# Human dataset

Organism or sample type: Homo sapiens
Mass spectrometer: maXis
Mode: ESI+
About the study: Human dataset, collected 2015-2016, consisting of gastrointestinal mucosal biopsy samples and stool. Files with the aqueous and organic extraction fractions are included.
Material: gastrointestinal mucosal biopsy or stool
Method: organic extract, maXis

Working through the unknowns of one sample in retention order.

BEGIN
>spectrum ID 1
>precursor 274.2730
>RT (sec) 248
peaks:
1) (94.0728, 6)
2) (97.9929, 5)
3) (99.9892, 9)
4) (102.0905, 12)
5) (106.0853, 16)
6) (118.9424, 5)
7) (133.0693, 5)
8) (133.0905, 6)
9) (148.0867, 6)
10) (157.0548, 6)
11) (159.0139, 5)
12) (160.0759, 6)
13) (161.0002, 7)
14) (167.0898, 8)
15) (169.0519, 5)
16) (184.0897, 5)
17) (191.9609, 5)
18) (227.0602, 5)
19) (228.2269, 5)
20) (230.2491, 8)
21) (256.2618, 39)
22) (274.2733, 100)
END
Ion formula C16H36NO2+; adduct and structure open.

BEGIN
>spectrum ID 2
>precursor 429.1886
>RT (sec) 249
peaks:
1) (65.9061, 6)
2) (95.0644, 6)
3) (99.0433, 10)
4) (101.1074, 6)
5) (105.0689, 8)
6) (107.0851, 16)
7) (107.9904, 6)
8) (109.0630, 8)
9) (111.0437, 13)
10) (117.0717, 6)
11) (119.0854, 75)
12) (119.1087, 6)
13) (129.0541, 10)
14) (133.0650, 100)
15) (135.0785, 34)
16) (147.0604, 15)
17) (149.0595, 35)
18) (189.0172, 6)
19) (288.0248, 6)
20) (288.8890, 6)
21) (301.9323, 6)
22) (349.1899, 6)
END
Tentative composition C24H29O7+. Estimated probability 0.54.
Peak assignments: 99.0433 C5H7O2+ | 105.0689 C8H9+ | 107.0851 C8H11+ | 111.0437 C6H7O2+ | 119.0854 C9H11+ | 129.0541 C6H9O3+ | 133.0650 C9H9O+ | 149.0595 C9H9O2+

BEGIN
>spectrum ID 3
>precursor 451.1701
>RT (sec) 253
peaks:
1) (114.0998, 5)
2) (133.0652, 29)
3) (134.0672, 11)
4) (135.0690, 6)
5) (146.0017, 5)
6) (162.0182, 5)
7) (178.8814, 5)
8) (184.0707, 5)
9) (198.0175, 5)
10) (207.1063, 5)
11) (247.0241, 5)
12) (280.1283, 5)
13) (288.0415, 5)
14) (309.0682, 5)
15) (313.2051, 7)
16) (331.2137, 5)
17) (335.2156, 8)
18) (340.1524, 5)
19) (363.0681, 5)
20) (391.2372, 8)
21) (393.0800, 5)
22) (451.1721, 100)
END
Tentative composition C24H28NaO7+. Another ion of the same compound would help confirm this.

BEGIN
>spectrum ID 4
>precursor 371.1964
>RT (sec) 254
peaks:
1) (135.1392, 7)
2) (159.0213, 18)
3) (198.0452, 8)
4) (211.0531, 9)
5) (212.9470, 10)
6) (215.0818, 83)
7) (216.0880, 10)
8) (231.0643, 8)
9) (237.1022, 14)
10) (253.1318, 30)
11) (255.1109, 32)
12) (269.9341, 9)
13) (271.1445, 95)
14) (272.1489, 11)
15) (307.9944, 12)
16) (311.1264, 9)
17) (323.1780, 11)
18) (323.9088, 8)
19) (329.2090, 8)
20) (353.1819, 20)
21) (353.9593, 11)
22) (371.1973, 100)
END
Ranked ion formulas (unconfirmed): C21H27N2O4+ (55% of fragment height). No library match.

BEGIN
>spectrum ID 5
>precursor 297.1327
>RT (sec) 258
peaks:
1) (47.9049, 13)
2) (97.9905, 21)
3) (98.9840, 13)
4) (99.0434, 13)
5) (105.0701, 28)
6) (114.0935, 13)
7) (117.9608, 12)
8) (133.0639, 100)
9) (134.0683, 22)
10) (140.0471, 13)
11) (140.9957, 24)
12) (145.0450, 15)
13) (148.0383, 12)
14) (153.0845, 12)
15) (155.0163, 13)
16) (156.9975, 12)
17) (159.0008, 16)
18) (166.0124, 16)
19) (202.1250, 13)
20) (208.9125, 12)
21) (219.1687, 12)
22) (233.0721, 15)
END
Tentative composition C15H21O6+. Some main peaks are unassigned, so the spectrum may be mixed.

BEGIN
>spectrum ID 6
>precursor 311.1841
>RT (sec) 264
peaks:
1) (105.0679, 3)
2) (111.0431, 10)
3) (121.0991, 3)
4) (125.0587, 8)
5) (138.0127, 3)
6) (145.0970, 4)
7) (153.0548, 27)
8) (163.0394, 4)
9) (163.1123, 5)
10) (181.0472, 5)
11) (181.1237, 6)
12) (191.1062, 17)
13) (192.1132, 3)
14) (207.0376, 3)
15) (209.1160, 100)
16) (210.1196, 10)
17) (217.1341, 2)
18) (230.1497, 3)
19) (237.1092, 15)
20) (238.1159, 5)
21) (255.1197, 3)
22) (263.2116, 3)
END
Tentative composition C17H27O5+. A better scan would help confirm this. Estimated probability 0.78.
Chance of each structure for C17H26O5 [M+H]+: Portentol, CC1OC2(C(C)C(O)C1C)C(C)C1OC(=O)C2(C)C(=O)C1C: 0.09 | COCCCOc1cc(CC(C(=O)O)C(C)C)ccc1OC: 0.09 | something else: 0.82
Peak assignments: 111.0431 C6H7O2+ | 125.0587 C7H9O2+ | 153.0548 C8H9O3+ | 163.0394 C9H7O3+ | 163.1123 C11H15O+ | 191.1062 C12H15O2+ | 209.1160 C12H17O3+

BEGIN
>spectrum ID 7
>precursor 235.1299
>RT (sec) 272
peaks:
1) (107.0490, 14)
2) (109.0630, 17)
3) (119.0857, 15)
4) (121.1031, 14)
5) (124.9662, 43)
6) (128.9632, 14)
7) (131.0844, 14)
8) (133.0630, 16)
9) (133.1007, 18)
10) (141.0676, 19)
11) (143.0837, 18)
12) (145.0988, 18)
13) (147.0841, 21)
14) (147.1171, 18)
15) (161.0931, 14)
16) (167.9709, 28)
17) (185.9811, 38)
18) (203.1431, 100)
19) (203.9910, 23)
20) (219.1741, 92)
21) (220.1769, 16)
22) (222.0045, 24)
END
Tentative composition C12H20NaO3+. The call may need more than this one scan. Some main peaks are unassigned, so the spectrum may be mixed.

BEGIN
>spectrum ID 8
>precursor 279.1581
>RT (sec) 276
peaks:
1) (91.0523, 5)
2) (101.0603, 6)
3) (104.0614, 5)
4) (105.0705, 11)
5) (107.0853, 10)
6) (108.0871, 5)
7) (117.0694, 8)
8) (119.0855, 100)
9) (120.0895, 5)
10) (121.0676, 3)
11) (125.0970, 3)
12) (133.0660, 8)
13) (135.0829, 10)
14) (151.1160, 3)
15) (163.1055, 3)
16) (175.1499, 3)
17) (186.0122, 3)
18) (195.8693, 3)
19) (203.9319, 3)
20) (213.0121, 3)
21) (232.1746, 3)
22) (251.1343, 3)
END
Likely formula C16H22O4 ([M+H]+, ion C16H23O4+). Estimated probability 0.75.
Peak assignments: 101.0603 C5H9O2+ | 105.0705 C8H9+ | 107.0853 C8H11+ | 117.0694 C9H9+ | 119.0855 C9H11+

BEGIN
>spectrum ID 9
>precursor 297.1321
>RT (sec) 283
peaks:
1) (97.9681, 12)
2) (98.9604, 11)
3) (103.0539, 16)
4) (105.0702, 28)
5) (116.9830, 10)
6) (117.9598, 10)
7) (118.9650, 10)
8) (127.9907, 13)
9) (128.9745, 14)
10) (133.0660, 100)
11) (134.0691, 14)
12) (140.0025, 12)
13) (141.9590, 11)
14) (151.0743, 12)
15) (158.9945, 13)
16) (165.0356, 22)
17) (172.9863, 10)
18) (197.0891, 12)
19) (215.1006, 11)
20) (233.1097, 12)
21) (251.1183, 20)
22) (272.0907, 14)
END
Tentative composition C15H21O6+. Some main peaks are unassigned, so the spectrum may be mixed.

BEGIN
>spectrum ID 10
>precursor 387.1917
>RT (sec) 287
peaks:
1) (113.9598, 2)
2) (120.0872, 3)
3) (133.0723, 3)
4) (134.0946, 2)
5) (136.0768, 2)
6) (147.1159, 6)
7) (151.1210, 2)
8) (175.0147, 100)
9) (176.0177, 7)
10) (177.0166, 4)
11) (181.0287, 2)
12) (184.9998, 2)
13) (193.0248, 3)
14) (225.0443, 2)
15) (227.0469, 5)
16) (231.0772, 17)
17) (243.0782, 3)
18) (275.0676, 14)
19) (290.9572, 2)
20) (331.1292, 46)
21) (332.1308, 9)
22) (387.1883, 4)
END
Tentative composition C19H32O6P+. Estimated probability 0.66.
Chance of each structure for C19H31O6P [M+H]+: CC(C)(C)c1ccc(OP2(=O)OCC(CO)(CO)CO2)c(C(C)(C)C)c1 (in silico): 0.18 | something else: 0.82
Peak assignments: 147.1159 C11H15+ | 175.0147 C6H8O4P+ | 227.0469 C10H12O4P+ | 231.0772 C10H16O4P+ | 275.0676 C11H16O6P+ | 331.1292 C15H24O6P+ (loss of C4H8) | 387.1883 precursor

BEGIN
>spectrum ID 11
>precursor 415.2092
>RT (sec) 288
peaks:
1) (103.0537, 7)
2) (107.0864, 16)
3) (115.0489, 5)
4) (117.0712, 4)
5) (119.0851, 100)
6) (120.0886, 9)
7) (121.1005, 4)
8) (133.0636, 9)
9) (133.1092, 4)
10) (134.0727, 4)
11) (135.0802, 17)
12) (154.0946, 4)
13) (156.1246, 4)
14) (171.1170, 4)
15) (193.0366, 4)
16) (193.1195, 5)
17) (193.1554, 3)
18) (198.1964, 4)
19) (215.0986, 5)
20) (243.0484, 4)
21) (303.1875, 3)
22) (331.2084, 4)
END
Tentative composition C24H31O6+. Estimated probability 0.87.
Peak assignments: 103.0537 C8H7+ | 119.0851 C9H11+ | 121.1005 C9H13+ | 133.0636 C9H9O+ | 135.0802 C9H11O+

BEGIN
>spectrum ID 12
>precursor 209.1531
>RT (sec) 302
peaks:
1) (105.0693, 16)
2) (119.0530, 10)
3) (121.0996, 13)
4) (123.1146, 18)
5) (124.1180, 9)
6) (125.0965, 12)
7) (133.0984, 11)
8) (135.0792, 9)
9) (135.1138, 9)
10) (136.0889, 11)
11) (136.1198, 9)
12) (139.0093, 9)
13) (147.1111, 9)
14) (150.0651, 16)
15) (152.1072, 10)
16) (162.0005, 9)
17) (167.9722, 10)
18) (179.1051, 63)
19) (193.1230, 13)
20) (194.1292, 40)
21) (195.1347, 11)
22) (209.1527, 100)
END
Tentative composition C13H21O2+.

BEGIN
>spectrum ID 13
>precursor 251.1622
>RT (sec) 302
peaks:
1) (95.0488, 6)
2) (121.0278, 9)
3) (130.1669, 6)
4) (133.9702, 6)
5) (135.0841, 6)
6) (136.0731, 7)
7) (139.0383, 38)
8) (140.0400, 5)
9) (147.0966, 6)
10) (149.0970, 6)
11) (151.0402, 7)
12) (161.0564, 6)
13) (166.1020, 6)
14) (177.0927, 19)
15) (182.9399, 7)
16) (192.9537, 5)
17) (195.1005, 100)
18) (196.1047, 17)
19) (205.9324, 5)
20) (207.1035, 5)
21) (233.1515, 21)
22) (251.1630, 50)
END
Tentative composition C15H23O3+. A better scan would help confirm this. Estimated probability 0.90.
Peak assignments: 95.0488 C6H7O+ | 121.0278 C7H5O2+ | 139.0383 C7H7O3+ | 195.1005 C11H15O3+ (loss of C4H8) | 251.1630 precursor

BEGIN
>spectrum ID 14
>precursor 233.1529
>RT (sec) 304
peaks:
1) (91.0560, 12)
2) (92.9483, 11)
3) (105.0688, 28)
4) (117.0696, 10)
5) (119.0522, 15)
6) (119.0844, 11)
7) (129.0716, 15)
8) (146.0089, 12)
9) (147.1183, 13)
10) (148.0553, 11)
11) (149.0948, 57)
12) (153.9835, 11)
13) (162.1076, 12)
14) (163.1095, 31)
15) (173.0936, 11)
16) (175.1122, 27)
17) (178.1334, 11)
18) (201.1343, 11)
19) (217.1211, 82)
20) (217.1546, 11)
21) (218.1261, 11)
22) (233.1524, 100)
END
Ion formula C15H21O2+; adduct and structure open. A better scan would help confirm this.

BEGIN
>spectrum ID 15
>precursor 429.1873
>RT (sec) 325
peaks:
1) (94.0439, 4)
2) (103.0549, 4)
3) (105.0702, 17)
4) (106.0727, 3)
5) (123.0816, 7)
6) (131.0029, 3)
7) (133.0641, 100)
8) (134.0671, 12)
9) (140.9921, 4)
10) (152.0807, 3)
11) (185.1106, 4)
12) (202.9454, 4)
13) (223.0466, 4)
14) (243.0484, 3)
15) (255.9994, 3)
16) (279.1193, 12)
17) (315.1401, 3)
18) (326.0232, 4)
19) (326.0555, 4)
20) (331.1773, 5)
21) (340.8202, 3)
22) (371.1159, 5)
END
Tentative composition C22H30NaO7+. Estimated probability 0.54.
Peak assignments: 103.0549 C8H7+ | 105.0702 C8H9+ | 133.0641 C9H9O+ | 279.1193 C13H20NaO5+
